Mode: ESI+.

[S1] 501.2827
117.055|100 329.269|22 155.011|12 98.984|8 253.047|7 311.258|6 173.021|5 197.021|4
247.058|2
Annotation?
Fragments with one fitting formula: 117.055 C5H9O3+. RT = 588 s

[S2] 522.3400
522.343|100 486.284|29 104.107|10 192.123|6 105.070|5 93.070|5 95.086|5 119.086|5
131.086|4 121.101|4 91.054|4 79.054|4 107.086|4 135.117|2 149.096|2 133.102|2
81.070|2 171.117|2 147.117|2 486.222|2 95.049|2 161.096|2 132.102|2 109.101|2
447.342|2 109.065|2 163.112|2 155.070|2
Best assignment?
Fragments with one fitting formula: 171.117 C13H15+, 163.112 C11H15O+, 155.070 C8H11O3+, 149.096 C10H13O+, 147.117 C11H15+, 135.117 C10H15+, 133.102 C10H13+, 132.102 C6H14NO2+, 131.086 C10H11+, 121.101 C9H13+, 119.086 C9H11+, 109.101 C8H13+, 109.065 C7H9O+, 107.086 C8H11+, 105.070 C8H9+, 104.107 C5H14NO+, 95.086 C7H11+, 95.049 C6H7O+, 93.070 C7H9+, 91.054 C7H7+, 81.070 C6H9+, 79.054 C6H7+. Often a marker: 104.107 (choline); isomers are possible. RT = 591 s

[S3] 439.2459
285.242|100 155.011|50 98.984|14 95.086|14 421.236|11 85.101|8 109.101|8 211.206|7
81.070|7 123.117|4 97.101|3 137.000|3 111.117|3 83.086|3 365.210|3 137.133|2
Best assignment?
Fragments with one fitting formula: 109.101 C8H13+, 95.086 C7H11+, 85.101 C6H13+, 81.070 C6H9+. RT = 592 s

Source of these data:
Source given for the study: environmental samples
Instrument: Q Exactive
Material: seawater dissolved organic matter
Latitude and longitude as deposited: 34.85 N, 121.44 W
Method: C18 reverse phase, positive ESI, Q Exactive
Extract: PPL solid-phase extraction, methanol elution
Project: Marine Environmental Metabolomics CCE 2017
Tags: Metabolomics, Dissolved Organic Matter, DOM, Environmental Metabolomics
